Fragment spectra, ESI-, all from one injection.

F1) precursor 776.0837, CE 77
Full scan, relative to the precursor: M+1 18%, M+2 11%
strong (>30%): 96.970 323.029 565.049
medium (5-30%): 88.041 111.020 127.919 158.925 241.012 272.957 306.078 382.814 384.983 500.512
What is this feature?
Fragments with one fitting formula: 111.020 C4H3N2O2-, 88.041 C3H6NO2-. Retention 7.9 min.

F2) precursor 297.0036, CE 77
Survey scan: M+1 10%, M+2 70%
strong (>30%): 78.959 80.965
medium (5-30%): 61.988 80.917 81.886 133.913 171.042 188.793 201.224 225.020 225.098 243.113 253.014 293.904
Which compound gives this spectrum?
Mass differences fit CO2 to 253.014. Fragments with one fitting formula: 171.042 C6H7N2O4-. Retention 7.9 min.

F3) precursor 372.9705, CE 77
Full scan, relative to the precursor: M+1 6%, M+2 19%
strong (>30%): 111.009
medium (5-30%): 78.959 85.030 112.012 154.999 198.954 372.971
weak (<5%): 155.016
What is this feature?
Fragments with one fitting formula: 111.009 C5H3O3-, 85.030 C4H5O2-. Retention 8.2 min.

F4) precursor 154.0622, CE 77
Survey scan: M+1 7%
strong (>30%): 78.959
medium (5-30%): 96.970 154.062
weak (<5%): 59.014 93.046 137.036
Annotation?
Ion formula C6H8N3O2-; adduct and structure open. This scan alone may not settle the call. Much of the strong signal is not assigned to this ion. Retention 8.3 min.

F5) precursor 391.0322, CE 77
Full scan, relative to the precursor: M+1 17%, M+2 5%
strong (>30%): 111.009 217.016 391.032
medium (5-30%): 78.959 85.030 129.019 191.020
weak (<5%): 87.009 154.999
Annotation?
Fragments with one fitting formula: 129.019 C5H5O4-, 111.009 C5H3O3-, 85.030 C4H5O2-. Retention 8.3 min.

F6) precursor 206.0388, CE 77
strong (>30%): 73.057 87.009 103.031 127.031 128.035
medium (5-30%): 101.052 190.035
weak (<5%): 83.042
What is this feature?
Ion formula C7H9O7-; adduct and structure open. The selected precursor is its M+1 isotope peak. Retention 8.3 min.

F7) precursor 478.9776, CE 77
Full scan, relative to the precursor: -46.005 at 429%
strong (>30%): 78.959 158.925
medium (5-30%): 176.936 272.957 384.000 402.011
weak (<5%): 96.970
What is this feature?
Candidate ion formulas, none certain: C10H14ClN4O12P2-, score 0.09. Retention 8.5 min.

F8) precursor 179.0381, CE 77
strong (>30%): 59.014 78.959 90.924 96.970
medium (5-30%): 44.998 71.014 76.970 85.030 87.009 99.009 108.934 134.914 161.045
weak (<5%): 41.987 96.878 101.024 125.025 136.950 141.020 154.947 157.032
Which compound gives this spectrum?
Fragments with one fitting formula: 87.009 C3H3O3-, 85.030 C4H5O2-, 71.014 C3H3O2-, 59.014 C2H3O2-. The spectrum may be mixed. Retention 9.0 min.

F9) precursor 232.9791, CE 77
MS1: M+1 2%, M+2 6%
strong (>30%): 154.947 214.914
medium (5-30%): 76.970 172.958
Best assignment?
Reads as inorganic or metal-containing ion. Estimated probability 0.80. Retention 9.6 min.

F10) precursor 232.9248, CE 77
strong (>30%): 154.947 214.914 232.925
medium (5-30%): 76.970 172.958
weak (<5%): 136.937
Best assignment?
Reads as inorganic or metal-containing ion. Estimated probability 0.80. The spectrum may be mixed. Retention 9.6 min.

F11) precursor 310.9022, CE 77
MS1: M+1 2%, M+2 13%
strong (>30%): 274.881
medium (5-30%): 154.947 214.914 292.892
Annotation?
Reads as inorganic or metal-containing ion. Estimated probability 0.80. Retention 9.7 min.

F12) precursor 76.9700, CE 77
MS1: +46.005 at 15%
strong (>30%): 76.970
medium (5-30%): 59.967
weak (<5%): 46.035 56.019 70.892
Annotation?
Reads as inorganic or metal-containing ion. Estimated probability 0.65. Retention 10.5 min.

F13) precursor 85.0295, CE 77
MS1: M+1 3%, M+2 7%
strong (>30%): 85.030 [C4H5O2- (precursor)]
medium (5-30%): 41.003 [C2HO- loss of C2H4O] 57.035 [C3H5O- loss of CO] 59.014 [C2H3O2- loss of C2H2]
weak (<5%): 43.037 51.903 52.934 56.945 66.005 70.046 73.089
Identity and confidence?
Ion C4H5O2-, likely [M-H]- of C4H6O2; structure open. This scan alone may not settle the call. Estimated probability 0.73. Retention 10.8 min.
Ranked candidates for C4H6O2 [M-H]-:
0.37 Methacrylic acid, C=C(C)C(=O)O
0.04 1-ethenoxyethenol, C=COC(=C)O
0.04 2-oxabicyclo[2.1.0]pentan-5-ol, OC1C2COC12
0.55 not listed

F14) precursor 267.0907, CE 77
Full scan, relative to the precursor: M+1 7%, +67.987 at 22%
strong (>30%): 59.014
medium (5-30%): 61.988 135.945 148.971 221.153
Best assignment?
Fragments with one fitting formula: 59.014 C2H3O2-. Candidate ion formulas, none certain: C13H16ClN2O2-, score 0.09. Retention 11.0 min.

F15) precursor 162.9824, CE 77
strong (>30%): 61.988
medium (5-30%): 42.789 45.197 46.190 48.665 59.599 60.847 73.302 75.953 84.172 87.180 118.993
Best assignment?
Tentative composition C3F5O2-. Much of the strong signal is not assigned to this ion. The spectrum may be mixed. Retention 12.0 min.

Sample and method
Source: Mus musculus
MS platform: Thermo orbitrap exploris 240
Preparation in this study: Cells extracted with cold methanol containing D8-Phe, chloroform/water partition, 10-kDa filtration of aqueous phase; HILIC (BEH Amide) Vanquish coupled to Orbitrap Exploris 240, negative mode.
Run details: time: 2 h; material: differentiated brown adipocytes; treatment: 13C-labelled BCAA (Leu, Ile, Val) tracer; genotype: control (empty vector); chromatography: HILIC; ACQUITY UPLC BEH Amide (100 × 2.1mm, 1.7um)
Study: 13C BCAA tracing in differentiated brown adipocyte
